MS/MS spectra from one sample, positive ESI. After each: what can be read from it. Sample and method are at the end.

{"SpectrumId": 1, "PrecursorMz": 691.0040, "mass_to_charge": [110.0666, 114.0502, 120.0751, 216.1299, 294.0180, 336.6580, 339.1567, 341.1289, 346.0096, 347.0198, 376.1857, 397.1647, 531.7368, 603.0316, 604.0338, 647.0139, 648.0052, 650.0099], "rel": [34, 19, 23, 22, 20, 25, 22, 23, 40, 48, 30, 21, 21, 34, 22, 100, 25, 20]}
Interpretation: Mass differences fit CO2 to 647.0139. It comes off at 6.9 min.

{"SpectrumId": 2, "PrecursorMz": 186.2197, "mass_to_charge": [98.9584, 100.0578, 100.9066, 128.1451, 130.0729, 130.1586, 131.1654, 186.2184], "rel": [8, 9, 2, 12, 3, 100, 20, 32], "ion": ["", "", "", "", "", "C8H20N+ loss of C4H8", "", "C12H28N+ precursor"]}
Interpretation: Composition C12H28N+; not identified further. Likely class: Organonitrogen compounds. This scan alone may not settle the call. (p = 0.92). It comes off at 7.5 min.

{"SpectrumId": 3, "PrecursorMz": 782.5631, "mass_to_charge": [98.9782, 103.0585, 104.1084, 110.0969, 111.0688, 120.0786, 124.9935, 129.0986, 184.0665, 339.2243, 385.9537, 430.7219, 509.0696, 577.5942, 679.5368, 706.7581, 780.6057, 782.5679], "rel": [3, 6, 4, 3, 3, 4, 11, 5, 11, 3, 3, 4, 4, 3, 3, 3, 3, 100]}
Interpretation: Best ion formula, uncertain: C44H81NO8P+. This scan alone may not settle the call. It comes off at 8.0 min.

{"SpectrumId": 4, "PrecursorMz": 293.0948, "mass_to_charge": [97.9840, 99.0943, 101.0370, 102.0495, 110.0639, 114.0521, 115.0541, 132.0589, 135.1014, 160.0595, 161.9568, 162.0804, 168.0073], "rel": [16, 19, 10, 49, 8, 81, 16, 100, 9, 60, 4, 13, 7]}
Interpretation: Best ion formula, uncertain: C10H17N2O8+. This scan alone may not settle the call. It comes off at 7.1 min.

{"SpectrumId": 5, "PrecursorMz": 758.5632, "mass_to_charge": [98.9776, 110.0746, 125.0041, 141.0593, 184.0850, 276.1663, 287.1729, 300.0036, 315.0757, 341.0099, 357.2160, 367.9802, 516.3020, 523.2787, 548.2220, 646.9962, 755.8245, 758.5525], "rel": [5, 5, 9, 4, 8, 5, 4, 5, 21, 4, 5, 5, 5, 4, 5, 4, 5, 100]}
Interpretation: Best ion formula, uncertain: C42H81NO8P+. This scan alone may not settle the call. It comes off at 7.2 min.

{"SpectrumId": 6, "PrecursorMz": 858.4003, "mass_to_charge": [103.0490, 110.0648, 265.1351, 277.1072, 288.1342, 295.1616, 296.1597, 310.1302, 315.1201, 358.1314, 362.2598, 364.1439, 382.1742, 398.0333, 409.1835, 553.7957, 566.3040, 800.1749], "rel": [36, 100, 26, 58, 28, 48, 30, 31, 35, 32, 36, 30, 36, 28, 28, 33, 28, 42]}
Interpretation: Fragments with one fitting formula: 103.0490 C3H7N2O2+. It comes off at 6.8 min.

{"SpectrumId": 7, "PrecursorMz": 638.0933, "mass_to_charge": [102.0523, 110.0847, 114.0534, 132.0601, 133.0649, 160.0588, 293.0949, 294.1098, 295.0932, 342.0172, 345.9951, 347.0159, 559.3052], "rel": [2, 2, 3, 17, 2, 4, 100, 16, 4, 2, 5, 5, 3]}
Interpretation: Formula candidates: C30H24NO13S+, score 0.10. It comes off at 5.7 min.

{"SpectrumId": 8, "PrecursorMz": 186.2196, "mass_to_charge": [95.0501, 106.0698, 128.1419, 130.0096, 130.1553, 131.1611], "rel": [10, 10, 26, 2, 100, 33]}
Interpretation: Composition C12H28N+; not identified further. This scan alone may not settle the call. Much of the strong signal is not assigned to this ion. It comes off at 7.4 min.

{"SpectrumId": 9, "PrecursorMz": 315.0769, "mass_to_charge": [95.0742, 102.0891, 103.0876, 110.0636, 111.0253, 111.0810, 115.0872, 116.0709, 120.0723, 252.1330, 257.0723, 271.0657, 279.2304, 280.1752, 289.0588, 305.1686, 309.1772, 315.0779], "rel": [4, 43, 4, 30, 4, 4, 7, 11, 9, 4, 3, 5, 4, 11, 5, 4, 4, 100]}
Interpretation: Composition C10H16N2NaO8+; not identified further. Another ion of the same compound would help confirm this. It comes off at 5.8 min.

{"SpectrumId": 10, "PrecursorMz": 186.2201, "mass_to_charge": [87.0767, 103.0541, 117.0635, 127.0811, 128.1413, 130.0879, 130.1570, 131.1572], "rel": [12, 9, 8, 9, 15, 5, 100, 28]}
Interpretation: Composition C12H28N+; not identified further. This scan alone may not settle the call. Much of the strong signal is not assigned to this ion. It comes off at 7.9 min.

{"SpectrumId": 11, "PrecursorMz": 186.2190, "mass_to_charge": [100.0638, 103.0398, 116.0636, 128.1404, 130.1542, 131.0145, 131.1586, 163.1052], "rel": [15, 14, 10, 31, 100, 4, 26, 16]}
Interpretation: Best ion formula, uncertain: C12H28N+. This scan alone may not settle the call. Much of the strong signal is not assigned to this ion. It comes off at 7.8 min.

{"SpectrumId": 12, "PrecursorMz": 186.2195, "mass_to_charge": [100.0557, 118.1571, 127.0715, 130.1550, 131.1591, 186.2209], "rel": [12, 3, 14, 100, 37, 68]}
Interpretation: Composition C12H28N+; not identified further. Much of the strong signal is not assigned to this ion. It comes off at 7.6 min.

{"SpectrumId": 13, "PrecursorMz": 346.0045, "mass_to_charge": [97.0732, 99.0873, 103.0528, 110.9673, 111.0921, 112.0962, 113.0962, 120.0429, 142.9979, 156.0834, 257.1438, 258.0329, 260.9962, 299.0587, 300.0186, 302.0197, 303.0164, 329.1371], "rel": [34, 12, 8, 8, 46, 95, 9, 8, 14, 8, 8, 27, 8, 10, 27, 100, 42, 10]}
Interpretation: Fragments with one fitting formula: 113.0962 C7H13O+, 103.0528 C8H7+. It comes off at 6.8 min.

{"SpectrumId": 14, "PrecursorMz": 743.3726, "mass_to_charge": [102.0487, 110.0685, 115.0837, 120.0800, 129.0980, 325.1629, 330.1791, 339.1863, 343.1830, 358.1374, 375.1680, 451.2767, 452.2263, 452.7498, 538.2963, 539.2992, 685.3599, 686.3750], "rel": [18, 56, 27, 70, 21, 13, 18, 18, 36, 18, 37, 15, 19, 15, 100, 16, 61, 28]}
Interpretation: Fragments with one fitting formula: 120.0800 C8H10N+. It comes off at 6.7 min.

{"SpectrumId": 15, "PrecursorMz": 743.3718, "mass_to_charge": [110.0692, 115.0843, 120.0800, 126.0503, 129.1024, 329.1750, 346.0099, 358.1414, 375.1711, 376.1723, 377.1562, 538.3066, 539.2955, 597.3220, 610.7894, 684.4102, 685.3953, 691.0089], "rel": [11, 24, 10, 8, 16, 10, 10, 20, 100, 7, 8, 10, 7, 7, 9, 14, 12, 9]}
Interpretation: Fragments with one fitting formula: 129.1024 C6H13N2O+, 120.0800 C8H10N+. It comes off at 6.6 min.

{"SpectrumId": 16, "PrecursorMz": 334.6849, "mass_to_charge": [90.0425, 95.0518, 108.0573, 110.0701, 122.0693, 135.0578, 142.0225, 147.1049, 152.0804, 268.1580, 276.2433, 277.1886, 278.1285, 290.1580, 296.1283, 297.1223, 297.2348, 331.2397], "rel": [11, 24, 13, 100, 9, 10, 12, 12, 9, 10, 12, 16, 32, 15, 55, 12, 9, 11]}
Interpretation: Fragments with one fitting formula: 110.0701 C5H8N3+. It comes off at 5.6 min.

{"SpectrumId": 17, "PrecursorMz": 186.2198, "mass_to_charge": [109.0964, 128.1414, 129.1644, 130.1593, 131.1704, 133.1391, 163.1597], "rel": [6, 16, 3, 100, 6, 5, 5], "ion": ["", "", "", "C8H20N+ loss of C4H8", "", "", ""]}
Interpretation: Composition C12H28N+; not identified further. Likely class: Organonitrogen compounds. This scan alone may not settle the call. (p = 0.94). It comes off at 7.6 min.

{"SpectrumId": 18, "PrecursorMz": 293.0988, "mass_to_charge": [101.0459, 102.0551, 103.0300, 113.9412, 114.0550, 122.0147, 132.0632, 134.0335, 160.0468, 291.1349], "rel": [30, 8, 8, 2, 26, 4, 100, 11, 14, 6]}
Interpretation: Fragments with one fitting formula: 114.0550 C5H8NO2+, 102.0551 C4H8NO2+. It comes off at 7.6 min.

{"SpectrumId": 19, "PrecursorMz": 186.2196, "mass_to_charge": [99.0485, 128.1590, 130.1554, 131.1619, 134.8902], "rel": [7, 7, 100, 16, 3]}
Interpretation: Best ion formula, uncertain: C12H28N+. Much of the strong signal is not assigned to this ion. It comes off at 7.6 min.

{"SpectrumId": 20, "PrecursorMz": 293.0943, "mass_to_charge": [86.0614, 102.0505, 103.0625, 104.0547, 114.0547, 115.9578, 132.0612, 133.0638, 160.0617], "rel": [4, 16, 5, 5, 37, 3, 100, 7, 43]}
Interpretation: Best ion formula, uncertain: C10H17N2O8+. This scan alone may not settle the call. Much of the strong signal is not assigned to this ion. It comes off at 6.6 min.

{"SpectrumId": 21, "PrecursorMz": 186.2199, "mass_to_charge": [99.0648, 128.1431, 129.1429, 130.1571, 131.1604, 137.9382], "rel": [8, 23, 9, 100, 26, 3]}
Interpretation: Best ion formula, uncertain: C12H28N+. This scan alone may not settle the call. Much of the strong signal is not assigned to this ion. It comes off at 7.3 min.

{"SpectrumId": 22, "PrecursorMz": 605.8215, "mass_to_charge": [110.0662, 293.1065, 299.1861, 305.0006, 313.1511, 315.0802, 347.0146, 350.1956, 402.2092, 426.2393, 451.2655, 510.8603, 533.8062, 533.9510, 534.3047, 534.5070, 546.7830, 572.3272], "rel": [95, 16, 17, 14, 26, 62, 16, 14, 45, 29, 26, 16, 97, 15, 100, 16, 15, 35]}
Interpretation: No annotation. It comes off at 6.6 min.

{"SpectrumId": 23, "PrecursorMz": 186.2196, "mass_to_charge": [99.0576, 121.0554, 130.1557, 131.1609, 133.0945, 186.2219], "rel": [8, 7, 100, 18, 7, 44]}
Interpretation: Best ion formula, uncertain: C12H28N+. This scan alone may not settle the call. Much of the strong signal is not assigned to this ion. It comes off at 7.5 min.

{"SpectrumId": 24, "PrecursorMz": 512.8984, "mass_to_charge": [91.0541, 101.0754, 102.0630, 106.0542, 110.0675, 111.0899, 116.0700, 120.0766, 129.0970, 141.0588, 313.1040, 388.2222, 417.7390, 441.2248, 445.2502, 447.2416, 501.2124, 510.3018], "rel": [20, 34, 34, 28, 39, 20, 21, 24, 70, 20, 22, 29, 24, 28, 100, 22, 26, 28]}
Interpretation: Fragments with one fitting formula: 116.0700 C5H10NO2+, 91.0541 C7H7+. It comes off at 6.0 min.

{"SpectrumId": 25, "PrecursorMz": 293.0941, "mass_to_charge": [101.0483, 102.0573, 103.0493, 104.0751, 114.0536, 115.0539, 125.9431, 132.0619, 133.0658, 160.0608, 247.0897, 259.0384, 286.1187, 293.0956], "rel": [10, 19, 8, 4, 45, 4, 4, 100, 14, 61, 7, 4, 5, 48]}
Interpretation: Best ion formula, uncertain: C10H17N2O8+. This scan alone may not settle the call. It comes off at 6.0 min.

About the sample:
Species: Homo sapiens
Mass spectrometer: micrOTOF-Q II
Dataset: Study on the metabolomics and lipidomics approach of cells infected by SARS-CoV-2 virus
